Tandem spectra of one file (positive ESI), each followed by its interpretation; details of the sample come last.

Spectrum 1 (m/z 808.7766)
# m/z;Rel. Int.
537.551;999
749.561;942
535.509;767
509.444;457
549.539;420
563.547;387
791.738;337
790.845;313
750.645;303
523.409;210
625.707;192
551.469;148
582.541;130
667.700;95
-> Ion formula C51H102NO5+; adduct and structure open. Eluted at 1714 s.

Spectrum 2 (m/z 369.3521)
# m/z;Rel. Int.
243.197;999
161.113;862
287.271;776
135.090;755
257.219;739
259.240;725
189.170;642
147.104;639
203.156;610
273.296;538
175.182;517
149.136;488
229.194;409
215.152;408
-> Ion formula C27H45+; adduct and structure open. This scan alone may not settle the call. Some main peaks are unassigned, so the spectrum may be mixed. Eluted at 1715 s.

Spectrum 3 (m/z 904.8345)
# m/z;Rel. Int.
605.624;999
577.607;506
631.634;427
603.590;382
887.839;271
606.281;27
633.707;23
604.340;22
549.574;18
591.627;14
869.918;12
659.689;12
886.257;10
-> Ion formula C57H110NO6+; adduct and structure open. This scan alone may not settle the call. Eluted at 1717 s.

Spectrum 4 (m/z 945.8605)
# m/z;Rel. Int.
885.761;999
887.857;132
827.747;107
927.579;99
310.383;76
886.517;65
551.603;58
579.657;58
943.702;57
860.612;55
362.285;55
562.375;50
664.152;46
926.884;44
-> Tentative composition C59H113N2O6+. Another ion of the same compound would help confirm this. Eluted at 1720 s.

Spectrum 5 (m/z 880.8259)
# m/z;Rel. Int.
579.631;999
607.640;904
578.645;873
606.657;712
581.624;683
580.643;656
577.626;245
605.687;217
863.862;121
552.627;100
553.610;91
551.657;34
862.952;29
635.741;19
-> Tentative composition C55H108NO6+. The selected precursor is its M+2 isotope peak. Confidence 0.63. Eluted at 1721 s.

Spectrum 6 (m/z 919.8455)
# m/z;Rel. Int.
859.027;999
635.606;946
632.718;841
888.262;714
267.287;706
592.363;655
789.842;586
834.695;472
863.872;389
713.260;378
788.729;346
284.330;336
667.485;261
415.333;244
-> Tentative composition C57H111N2O6+. Another ion of the same compound would help confirm this. Eluted at 1721 s.

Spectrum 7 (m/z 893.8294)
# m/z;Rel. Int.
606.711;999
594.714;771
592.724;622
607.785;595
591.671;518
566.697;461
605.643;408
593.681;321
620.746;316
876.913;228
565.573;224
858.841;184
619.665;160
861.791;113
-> Tentative composition C55H109N2O6+. Another ion of the same compound would help confirm this. Eluted at 1723 s.

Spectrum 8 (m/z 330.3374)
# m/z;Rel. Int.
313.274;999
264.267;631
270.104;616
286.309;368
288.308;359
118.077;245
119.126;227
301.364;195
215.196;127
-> Tentative composition C20H44NO2+. Some main peaks are unassigned, so the spectrum may be mixed. Eluted at 1727 s.

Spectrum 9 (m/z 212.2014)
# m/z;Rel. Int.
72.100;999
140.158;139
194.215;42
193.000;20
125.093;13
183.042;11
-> Tentative composition C13H26NO+. Some main peaks are unassigned, so the spectrum may be mixed. Eluted at 1728 s.

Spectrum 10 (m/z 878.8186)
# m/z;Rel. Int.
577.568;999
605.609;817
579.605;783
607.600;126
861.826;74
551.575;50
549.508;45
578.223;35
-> Tentative composition C55H108NO6+. This scan alone may not settle the call. Eluted at 1729 s.

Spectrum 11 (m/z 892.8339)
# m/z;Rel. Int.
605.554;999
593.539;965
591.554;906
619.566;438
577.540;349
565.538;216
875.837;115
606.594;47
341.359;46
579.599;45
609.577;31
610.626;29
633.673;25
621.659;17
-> Ion formula C56H110NO6+; adduct and structure open. Eluted at 1729 s.

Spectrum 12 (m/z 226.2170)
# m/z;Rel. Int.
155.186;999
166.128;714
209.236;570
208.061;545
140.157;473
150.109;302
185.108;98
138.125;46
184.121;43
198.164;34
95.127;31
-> Tentative composition C14H28NO+. This scan alone may not settle the call. Some main peaks are unassigned, so the spectrum may be mixed. Eluted at 1729 s.

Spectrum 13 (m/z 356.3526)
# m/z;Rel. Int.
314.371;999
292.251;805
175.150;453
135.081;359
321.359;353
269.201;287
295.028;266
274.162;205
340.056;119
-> Tentative composition C22H46NO2+. Some main peaks are unassigned, so the spectrum may be mixed. Eluted at 1731 s.

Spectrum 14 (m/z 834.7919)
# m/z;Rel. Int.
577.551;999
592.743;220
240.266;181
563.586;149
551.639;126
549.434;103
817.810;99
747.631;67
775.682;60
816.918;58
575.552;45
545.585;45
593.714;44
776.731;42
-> Tentative composition C53H104NO5+. Eluted at 1732 s.

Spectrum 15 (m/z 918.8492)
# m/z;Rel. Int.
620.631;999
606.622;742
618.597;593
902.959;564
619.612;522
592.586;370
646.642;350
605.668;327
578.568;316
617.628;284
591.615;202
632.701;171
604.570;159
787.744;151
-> Tentative composition C58H112NO6+. Eluted at 1732 s.

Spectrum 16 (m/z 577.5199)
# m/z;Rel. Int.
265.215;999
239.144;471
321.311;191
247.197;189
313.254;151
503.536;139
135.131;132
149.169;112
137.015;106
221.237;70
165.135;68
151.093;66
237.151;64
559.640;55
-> Tentative composition C37H69O4+. This scan alone may not settle the call. Eluted at 1734 s.

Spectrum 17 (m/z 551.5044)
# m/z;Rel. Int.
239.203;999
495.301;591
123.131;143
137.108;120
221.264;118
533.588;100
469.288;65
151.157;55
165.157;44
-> Ion formula C35H67O4+; adduct and structure open. This scan alone may not settle the call. Eluted at 1734 s.

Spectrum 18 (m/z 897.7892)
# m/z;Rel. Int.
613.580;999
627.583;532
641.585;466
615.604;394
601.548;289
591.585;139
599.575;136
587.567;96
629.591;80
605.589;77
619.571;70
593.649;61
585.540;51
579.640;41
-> Ion formula C56H106NaO6+; adduct and structure open. Another ion of the same compound would help confirm this. Eluted at 1735 s.

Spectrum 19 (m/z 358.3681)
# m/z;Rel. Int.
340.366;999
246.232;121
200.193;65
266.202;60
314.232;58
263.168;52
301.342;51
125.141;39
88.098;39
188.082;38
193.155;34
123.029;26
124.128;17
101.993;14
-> Ion formula C22H48NO2+; adduct and structure open. This scan alone may not settle the call. Eluted at 1736 s.

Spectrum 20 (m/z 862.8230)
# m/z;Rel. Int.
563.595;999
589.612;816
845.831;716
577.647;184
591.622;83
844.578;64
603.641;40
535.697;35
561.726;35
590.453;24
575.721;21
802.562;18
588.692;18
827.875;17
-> Tentative composition C55H108NO5+. This scan alone may not settle the call. Eluted at 1736 s.

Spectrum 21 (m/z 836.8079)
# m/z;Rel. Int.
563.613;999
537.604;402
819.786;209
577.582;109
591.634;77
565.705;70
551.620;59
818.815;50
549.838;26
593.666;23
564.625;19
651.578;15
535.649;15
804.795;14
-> Tentative composition C53H106NO5+. Eluted at 1738 s.
Fragment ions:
- 563.613 C39H79O+

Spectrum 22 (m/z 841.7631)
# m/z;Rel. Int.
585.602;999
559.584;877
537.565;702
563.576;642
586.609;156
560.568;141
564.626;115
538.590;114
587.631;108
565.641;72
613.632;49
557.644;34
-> Tentative composition C53H102NaO5+. Another ion of the same compound would help confirm this. Eluted at 1739 s.

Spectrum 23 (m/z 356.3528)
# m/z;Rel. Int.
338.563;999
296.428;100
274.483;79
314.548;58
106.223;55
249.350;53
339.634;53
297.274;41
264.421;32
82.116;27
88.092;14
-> Tentative composition C22H46NO2+. Some main peaks are unassigned, so the spectrum may be mixed. Eluted at 1740 s.

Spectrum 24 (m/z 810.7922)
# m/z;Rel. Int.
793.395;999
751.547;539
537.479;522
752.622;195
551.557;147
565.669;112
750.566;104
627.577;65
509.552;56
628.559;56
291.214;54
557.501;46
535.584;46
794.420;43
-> Tentative composition C51H104NO5+. Some main peaks are unassigned, so the spectrum may be mixed. Eluted at 1740 s.

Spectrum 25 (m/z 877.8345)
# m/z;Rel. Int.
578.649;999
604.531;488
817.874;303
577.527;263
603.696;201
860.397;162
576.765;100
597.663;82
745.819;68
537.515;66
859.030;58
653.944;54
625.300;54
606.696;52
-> Tentative composition C55H109N2O5+. This scan alone may not settle the call. Eluted at 1741 s.

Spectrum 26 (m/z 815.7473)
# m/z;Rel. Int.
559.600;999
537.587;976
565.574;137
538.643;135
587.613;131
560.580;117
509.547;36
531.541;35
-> Tentative composition C51H100NaO5+. Another ion of the same compound would help confirm this. Eluted at 1742 s.

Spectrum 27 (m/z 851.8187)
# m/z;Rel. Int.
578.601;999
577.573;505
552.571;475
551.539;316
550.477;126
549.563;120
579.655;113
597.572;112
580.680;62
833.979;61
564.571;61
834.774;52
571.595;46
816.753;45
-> Tentative composition C53H107N2O5+. This scan alone may not settle the call. Confidence 0.72. Eluted at 1742 s.
Fragment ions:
- 579.655 C39H83N2+
- 564.571 C37H74NO2+
- 552.571 C36H74NO2+
- 549.563 C37H73O2+

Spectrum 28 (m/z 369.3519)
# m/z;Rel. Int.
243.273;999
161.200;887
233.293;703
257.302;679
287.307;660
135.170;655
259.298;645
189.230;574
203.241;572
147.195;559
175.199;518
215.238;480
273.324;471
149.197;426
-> Ion formula C27H45+; adduct and structure open. This scan alone may not settle the call. Some main peaks are unassigned, so the spectrum may be mixed. Eluted at 1743 s.

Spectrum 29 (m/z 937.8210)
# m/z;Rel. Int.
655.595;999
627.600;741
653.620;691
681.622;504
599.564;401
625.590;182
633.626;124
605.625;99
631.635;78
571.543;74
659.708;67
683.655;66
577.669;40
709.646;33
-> Tentative composition C61H109O6+. This scan alone may not settle the call. Eluted at 1745 s.

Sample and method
Organism or sample type: Homo sapiens
Acquired on: LTQ Orbitrap Velos
Study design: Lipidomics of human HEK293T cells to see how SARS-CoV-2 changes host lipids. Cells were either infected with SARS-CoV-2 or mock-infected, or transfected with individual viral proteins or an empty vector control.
Sample metadata: treatment: viral protein NSP4 plasmid; time: 48 h; strain: HEK293T; material: cells
Project: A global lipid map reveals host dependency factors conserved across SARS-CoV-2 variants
